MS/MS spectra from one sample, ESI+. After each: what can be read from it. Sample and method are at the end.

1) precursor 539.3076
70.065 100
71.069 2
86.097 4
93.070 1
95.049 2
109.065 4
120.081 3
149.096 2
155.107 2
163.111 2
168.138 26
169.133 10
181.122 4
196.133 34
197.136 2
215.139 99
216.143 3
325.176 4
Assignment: Ranked ion formulas (unconfirmed): C26H43N4O8+ 0.16; C27H47N4O3S2+ 0.10. By mass alone: 168.138 C10H18NO+, 70.065 C4H8N+. Possible markers: 70.065 (proline immonium). Elutes at 2.8 min.

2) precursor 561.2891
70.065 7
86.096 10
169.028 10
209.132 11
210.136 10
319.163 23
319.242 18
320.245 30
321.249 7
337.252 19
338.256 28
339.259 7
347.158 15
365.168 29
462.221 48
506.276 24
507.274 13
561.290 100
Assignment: By mass alone: 86.096 C5H12N+, 70.065 C4H8N+. Possible markers: 86.096 (leucine or isoleucine immonium), 70.065 (proline immonium). Elutes at 2.8 min.

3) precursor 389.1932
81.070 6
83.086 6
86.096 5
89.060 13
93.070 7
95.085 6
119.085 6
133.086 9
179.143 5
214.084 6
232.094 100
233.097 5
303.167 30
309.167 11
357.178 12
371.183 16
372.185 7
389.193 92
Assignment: Tentative composition C20H30NaO6+. Elutes at 2.8 min.

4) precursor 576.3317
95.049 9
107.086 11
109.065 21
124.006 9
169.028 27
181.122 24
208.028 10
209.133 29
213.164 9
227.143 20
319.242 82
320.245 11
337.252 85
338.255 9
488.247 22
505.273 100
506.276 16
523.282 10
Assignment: Tentative composition C27H50N3O8S+. This ion alone may not settle the call. Elutes at 2.8 min.

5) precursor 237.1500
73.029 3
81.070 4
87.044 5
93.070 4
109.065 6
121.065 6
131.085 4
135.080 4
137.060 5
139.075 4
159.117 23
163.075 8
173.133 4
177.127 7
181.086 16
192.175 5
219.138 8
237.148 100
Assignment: C14H21O3+; most likely C14H20O3 as [M+H]+. No structure assigned. Elutes at 2.8 min.

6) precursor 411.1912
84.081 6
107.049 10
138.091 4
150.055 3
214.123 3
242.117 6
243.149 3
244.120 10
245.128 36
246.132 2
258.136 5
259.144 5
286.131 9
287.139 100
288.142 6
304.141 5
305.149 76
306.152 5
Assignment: Ranked ion formulas (unconfirmed): C23H27N2O5+ 0.76. Top candidate: [M+H]+ of C23H26N2O5. By mass alone: 107.049 C7H7O+, 84.081 C5H10N+. Elutes at 2.8 min.

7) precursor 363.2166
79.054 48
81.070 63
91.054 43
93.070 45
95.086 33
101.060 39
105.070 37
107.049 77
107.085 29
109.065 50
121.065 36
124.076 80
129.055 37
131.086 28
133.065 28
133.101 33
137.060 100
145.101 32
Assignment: By mass alone: 124.076 C7H10NO+, 107.049 C7H7O+, 81.070 C6H9+. Elutes at 2.8 min.

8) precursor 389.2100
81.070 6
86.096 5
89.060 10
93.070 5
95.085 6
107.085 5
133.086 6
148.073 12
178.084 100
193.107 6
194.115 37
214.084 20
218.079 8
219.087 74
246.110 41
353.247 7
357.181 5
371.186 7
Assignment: By mass alone: 95.085 C7H11+, 89.060 C4H9O2+, 81.070 C6H9+. Elutes at 2.8 min.

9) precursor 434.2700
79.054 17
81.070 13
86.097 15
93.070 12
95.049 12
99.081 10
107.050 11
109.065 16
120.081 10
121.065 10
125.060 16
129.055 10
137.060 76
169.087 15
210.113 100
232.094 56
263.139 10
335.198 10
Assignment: By mass alone: 169.087 C9H13O3+, 125.060 C7H9O2+, 79.054 C6H7+. Elutes at 2.9 min.

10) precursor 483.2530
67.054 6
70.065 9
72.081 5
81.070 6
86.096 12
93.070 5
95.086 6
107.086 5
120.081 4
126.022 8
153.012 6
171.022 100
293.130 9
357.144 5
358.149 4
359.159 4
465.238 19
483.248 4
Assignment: Tentative composition C20H39N2O11+. This ion alone may not settle the call. Elutes at 2.9 min.

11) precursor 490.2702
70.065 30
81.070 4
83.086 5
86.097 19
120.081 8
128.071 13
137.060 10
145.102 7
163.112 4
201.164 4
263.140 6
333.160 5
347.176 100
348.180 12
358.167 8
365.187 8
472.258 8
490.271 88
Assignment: Tentative composition C29H36N3O4+. Elutes at 2.9 min.

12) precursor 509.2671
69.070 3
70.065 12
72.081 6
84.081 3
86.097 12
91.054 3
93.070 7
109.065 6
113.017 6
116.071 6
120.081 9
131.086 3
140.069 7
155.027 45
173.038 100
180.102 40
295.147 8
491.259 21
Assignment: Tentative composition C26H41N2O6S+. Elutes at 2.9 min.

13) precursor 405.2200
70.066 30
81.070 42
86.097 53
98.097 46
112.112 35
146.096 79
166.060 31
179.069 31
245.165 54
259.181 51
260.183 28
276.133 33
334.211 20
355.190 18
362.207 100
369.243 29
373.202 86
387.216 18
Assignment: Losses from the precursor: HCl to 369.243. By mass alone: 146.096 C10H12N+, 98.097 C6H12N+, 86.097 C5H12N+. Possible markers: 86.097 (leucine or isoleucine immonium). Elutes at 2.9 min.

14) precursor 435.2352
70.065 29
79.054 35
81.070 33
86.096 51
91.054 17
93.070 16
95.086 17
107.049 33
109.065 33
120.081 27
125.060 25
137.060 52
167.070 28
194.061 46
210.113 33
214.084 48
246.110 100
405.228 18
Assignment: By mass alone: 107.049 C7H7O+, 86.096 C5H12N+, 79.054 C6H7+. Possible markers: 86.096 (leucine or isoleucine immonium). Elutes at 2.9 min.

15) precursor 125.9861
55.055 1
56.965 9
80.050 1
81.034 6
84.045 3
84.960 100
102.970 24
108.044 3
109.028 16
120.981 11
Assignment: Probably not a sample metabolite as such: calcium adduct ion, CaC3H4NO2+. Elutes at 2.9 min.

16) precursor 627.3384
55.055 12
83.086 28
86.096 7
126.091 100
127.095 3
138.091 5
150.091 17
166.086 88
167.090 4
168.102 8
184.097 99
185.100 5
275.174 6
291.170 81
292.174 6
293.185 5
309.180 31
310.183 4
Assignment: Tentative composition C33H47N4O8+. Elutes at 2.9 min.

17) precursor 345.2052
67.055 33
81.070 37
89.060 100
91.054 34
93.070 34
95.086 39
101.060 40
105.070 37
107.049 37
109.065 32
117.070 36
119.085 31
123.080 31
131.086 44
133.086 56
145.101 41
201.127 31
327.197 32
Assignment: By mass alone: 145.101 C11H13+, 131.086 C10H11+, 89.060 C4H9O2+. Possible markers: 89.060 (polyethylene glycol unit). Elutes at 3.0 min.

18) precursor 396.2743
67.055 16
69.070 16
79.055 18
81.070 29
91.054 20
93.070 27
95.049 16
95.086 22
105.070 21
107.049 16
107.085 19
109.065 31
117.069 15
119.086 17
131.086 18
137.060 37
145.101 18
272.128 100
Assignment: Ion formula C22H38NO5+; adduct and structure open. Elutes at 3.0 min.
Ranked candidates for C22H34O5 [M+NH4]+: O=C(O)CCCC(O)C(O)C=CC=CC=CC=CC1(O)CCCCCCC1 (8%); COC(=O)CCCC(O)C(O)C=CC=CC=CC=CC(O)C1CCCCC1 (5%); none of these (87%)

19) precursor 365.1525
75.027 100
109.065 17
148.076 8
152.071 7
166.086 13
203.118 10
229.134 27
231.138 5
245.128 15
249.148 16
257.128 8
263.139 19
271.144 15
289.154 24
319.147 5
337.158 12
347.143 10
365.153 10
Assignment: C18H25N2O4S+; most likely C18H24N2O4S as [M+H]+. No structure assigned. Elutes at 3.0 min.

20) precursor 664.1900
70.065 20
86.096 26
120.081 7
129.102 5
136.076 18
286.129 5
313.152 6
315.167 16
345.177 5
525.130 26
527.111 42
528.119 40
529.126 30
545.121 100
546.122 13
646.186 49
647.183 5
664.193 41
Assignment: Ranked ion formulas (unconfirmed): C23H38NO21+ 0.22. By mass alone: 136.076 C8H10NO+, 86.096 C5H12N+, 70.065 C4H8N+. Possible markers: 136.076 (tyrosine immonium), 86.096 (leucine or isoleucine immonium), 70.065 (proline immonium). Elutes at 3.0 min.

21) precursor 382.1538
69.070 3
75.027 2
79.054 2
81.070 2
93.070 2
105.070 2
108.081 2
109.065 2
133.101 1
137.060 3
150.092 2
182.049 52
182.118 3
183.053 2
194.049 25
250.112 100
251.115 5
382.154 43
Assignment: Likely CSc1nc(NCC=C(C)C)c2ncn(C3OC(CO)C(O)C3O)c2n1 (C16H23N5O4S, [M+H]+). Elutes at 3.0 min.
Ranked candidates for C16H23N5O4S [M+H]+: CSc1nc(NCC=C(C)C)c2ncn(C3OC(CO)C(O)C3O)c2n1 (74%); none of these (26%)

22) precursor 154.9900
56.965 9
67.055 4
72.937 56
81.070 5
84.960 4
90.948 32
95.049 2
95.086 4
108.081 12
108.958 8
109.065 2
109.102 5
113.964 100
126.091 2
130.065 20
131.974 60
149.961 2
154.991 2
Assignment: Likely inorganic or metal-containing ion. Elutes at 3.0 min.

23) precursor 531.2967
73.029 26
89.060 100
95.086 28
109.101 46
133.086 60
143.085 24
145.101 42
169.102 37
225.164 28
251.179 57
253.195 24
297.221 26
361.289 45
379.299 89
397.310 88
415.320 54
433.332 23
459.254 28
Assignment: By mass alone: 133.086 C6H13O3+, 109.101 C8H13+, 89.060 C4H9O2+. Possible markers: 133.086 (polyethylene glycol unit), 89.060 (polyethylene glycol unit). Elutes at 3.0 min.

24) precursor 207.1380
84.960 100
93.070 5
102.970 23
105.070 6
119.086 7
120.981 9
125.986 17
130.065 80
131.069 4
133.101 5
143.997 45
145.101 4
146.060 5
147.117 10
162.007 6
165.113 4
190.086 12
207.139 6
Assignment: Fragments: 147.117 C11H15+, 119.086 C9H11+. C13H19O2+; most likely C13H18O2 as [M+H]+. No structure assigned. Some main peaks are unassigned, so the spectrum may be mixed. Elutes at 3.0 min.

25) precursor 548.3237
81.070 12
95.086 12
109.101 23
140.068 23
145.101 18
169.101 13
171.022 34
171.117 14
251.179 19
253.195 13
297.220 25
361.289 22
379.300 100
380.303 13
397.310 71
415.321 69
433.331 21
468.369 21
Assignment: Main product ions: 468.369 C27H50NO5+, 297.220 C21H29O+, 109.101 C8H13+. Tentative composition C27H50NO8S+. Elutes at 3.0 min.

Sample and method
Source given for the study: environmental samples
Acquired on: Q Exactive
Preparation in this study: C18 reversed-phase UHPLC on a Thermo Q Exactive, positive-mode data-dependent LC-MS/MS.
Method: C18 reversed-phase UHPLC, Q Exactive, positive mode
Dataset: EMP 500 Metabolomics
MassIVE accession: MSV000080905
